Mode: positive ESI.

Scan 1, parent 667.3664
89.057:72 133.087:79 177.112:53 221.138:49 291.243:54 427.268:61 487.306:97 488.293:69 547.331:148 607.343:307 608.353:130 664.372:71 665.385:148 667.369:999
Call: Mass differences fit C2H4O2 to 607.343. Small ions: 133.087 C6H13O3+. Often a marker: 133.087 (polyethylene glycol unit); isomers are possible. tR 6.6 min.

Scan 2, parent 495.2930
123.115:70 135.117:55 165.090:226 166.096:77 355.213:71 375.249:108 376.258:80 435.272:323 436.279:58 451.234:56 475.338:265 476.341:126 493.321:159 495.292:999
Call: Best ion formula, uncertain: C25H44NaO8+. This scan alone may not settle the call. (p = 0.81). tR 6.6 min.
Fragment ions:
135.117 C10H15+
165.090 C10H13O2+
375.249 C21H36NaO4+
495.292 C25H44NaO8+ (precursor)

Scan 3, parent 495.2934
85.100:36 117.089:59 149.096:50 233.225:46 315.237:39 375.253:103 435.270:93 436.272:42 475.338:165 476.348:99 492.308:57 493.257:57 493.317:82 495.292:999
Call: The ion is C25H44NaO8+. This scan alone may not settle the call. tR 6.6 min.

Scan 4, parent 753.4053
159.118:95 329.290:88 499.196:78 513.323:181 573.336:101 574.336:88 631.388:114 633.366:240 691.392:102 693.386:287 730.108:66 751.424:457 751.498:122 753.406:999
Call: Mass differences fit C2H4O2 to 693.386. tR 6.6 min.

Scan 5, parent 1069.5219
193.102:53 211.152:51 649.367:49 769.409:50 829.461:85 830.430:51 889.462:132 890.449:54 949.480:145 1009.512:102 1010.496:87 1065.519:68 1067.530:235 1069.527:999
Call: No confident match or formula. tR 6.6 min.

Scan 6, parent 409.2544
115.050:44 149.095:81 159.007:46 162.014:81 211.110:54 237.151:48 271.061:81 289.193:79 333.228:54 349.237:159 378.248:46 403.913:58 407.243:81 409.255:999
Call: Best ion formula, uncertain: C21H38NaO6+. This scan alone may not settle the call. tR 6.6 min.

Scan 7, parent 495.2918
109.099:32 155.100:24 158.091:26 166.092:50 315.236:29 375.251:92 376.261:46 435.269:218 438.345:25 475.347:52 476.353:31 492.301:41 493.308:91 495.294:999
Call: Best ion formula, uncertain: C25H44NaO8+. tR 6.7 min.

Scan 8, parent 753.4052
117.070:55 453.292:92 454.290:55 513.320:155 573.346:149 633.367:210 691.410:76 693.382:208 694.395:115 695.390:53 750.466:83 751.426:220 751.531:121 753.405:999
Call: Mass differences fit C2H4O2 to 693.382. Small ions: 117.070 C9H9+. tR 6.7 min.

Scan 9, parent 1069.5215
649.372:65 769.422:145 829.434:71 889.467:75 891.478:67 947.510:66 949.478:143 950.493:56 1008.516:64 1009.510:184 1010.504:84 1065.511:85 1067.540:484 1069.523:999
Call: Best ion formula, uncertain: C51H82NaO22+. This scan alone may not settle the call. (p = 0.82). tR 6.7 min.
Fragment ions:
947.510 C43H79O22+
1008.516 C48H80O22+•
1069.523 C51H82NaO22+ (precursor)

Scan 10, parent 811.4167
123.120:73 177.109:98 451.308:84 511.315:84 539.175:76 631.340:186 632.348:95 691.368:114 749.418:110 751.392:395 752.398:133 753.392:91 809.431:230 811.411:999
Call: Mass differences fit C2H4O2 to 751.392. tR 6.7 min.

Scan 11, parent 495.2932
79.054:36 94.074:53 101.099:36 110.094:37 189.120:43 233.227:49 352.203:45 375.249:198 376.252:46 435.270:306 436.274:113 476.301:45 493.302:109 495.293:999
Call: Best ion formula, uncertain: C25H44NaO8+. (p = 0.74). tR 6.7 min.
Fragment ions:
79.054 C6H7+
233.227 C17H29+
375.249 C21H36NaO4+
435.270 C23H40NaO6+ (loss of C2H4O2)
495.293 C25H44NaO8+ (precursor)

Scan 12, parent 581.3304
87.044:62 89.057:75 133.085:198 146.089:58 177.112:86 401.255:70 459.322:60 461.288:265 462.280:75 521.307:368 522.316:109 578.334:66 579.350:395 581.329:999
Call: Best ion formula, uncertain: C31H49O10+. This scan alone may not settle the call. (p = 0.73). tR 6.7 min.
Fragment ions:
87.044 C4H7O2+
133.085 C6H13O3+
401.255 C21H37O7+
461.288 C27H41O6+
521.307 C29H45O8+ (loss of C2H4O2)
522.316 C29H46O8+•
581.329 C31H49O10+ (precursor)

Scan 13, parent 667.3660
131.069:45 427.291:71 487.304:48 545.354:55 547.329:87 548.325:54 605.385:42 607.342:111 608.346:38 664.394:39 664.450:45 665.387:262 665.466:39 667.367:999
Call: Mass differences fit C2H4O2 to 607.342, C6H12O6 to 487.304. tR 6.7 min.

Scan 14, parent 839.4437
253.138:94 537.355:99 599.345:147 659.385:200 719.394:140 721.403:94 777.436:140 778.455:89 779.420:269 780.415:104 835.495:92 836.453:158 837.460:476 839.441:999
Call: Best ion formula, uncertain: C41H68NaO16+. This scan alone may not settle the call. (p = 0.79). tR 6.7 min.
Fragment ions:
537.355 C32H50NaO5+
599.345 C31H51O11+
659.385 C30H59O15+
721.403 C35H61O15+
777.436 C40H66NaO13+ (loss of CH2O3)
839.441 C41H68NaO16+ (precursor)

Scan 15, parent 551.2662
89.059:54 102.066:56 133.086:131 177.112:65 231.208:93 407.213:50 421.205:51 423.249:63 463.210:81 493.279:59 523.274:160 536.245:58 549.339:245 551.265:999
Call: Small ions: 89.059 C4H9O2+. Often a marker: 89.059 (polyethylene glycol unit); isomers are possible. tR 6.7 min.

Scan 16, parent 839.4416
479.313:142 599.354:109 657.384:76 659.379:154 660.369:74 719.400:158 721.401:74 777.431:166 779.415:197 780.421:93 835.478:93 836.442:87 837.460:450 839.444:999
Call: Best ion formula, uncertain: C41H68NaO16+. This scan alone may not settle the call. (p = 0.77). tR 6.7 min.
Fragment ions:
479.313 C29H44NaO4+
599.354 C33H52NaO8+
779.415 C39H64NaO14+ (loss of C2H4O2)
780.421 C39H65NaO14+•
839.444 C41H68NaO16+ (precursor)

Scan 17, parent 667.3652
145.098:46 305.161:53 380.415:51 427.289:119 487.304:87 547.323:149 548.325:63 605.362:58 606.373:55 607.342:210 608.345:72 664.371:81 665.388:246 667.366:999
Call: Mass differences fit C2H4O2 to 607.342, C6H12O6 to 487.304. tR 6.7 min.

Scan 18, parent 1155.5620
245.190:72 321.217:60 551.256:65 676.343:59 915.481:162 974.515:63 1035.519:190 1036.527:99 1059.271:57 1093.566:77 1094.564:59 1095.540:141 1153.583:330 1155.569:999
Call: Mass differences fit C2H4O2 to 1095.540. tR 6.7 min.

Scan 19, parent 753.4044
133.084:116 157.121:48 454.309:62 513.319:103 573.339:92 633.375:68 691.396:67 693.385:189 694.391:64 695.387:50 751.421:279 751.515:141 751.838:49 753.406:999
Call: Mass differences fit C2H4O2 to 693.385, C6H12O6 to 573.339. tR 6.7 min.

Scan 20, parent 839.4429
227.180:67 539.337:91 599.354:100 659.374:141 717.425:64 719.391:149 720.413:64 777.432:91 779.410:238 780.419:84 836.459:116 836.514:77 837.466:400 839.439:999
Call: Best ion formula, uncertain: C41H68NaO16+. This scan alone may not settle the call. tR 6.7 min.

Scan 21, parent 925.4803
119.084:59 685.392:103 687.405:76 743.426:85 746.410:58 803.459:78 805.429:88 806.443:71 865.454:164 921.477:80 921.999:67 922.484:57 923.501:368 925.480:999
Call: Best ion formula, uncertain: C45H74NaO18+. This scan alone may not settle the call. tR 6.7 min.

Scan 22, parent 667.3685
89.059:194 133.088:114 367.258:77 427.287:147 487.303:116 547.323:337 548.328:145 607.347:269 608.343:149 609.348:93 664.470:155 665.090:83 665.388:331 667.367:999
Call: Mass differences fit C2H4O2 to 607.347, C6H12O6 to 487.303. Small ions: 89.059 C4H9O2+. Often a marker: 89.059 (polyethylene glycol unit); isomers are possible. tR 6.7 min.

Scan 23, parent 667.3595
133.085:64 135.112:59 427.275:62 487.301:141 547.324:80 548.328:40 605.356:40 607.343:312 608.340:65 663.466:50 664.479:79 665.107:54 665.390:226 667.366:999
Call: Small ions: 135.112 C5H15N2O2+. tR 6.8 min.

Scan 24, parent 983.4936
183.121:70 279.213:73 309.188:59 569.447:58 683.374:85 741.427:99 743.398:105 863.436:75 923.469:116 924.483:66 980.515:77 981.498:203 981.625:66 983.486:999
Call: Mass differences fit C2H4O2 to 923.469. tR 6.8 min.

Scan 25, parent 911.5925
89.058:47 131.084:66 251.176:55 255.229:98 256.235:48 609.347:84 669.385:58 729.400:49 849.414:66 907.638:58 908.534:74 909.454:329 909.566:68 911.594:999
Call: The ion is C44H88NaO17+. This ion alone may not settle the call. tR 6.8 min.

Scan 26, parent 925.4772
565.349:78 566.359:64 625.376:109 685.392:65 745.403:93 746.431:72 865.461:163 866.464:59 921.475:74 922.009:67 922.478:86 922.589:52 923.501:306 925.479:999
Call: Best ion formula, uncertain: C45H74NaO18+. (p = 0.58). tR 6.8 min.
Fragment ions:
565.349 C33H50NaO6+
566.359 C33H51NaO6+•
685.392 C37H58NaO10+
745.403 C37H61O15+
865.461 C45H69O16+ (loss of H5NaO2)
925.479 C45H74NaO18+ (precursor)

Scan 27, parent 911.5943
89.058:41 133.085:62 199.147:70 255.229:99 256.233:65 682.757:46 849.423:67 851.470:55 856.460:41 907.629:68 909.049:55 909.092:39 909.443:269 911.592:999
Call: The ion is C44H88NaO17+. This ion alone may not settle the call. tR 6.8 min.

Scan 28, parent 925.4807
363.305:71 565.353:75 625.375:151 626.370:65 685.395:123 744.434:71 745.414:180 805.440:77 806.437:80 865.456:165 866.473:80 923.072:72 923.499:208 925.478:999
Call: Best ion formula, uncertain: C45H74NaO18+. This scan alone may not settle the call. (p = 0.76). tR 6.8 min.
Fragment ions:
363.305 C27H39+
565.353 C26H54NaO11+
745.414 C39H62NaO12+
805.440 C43H65O14+
806.437 C41H67NaO14+•
925.478 C45H74NaO18+ (precursor)

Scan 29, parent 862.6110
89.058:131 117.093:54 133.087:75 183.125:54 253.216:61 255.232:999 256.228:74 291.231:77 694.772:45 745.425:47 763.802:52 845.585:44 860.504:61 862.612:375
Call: Tentatively CCCCCCCCCCCCCC(=O)OCCOCCOCCOCCOCCOCCOCCOCCOCCOCCOCCOCCOCCOCCO or a related isomer (C42H84O16, [M+NH4]+). This scan alone may not settle the call. (p = 0.67). tR 6.8 min.
Fragment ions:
89.058 C4H9O2+
133.087 C6H13O3+
253.216 C16H29O2+
255.232 C16H31O2+
256.228 C15H30NO2+
291.231 C19H31O2+
845.585 C42H85O16+ (loss of NH3)
862.612 C42H88NO16+ (precursor)
Possible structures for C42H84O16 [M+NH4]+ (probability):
CCCCCCCCCCCCCC(=O)OCCOCCOCCOCCOCCOCCOCCOCCOCCOCCOCCOCCOCCOCCO 67%
not listed 33%

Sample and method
Sample origin: Homo sapiens
Acquired on: maXis
Study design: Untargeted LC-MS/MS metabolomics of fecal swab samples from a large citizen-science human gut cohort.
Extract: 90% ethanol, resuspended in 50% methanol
Clinical group: unhealthy (not otherwise specified)
Material: feces
Title: AmericanGut3K dataset
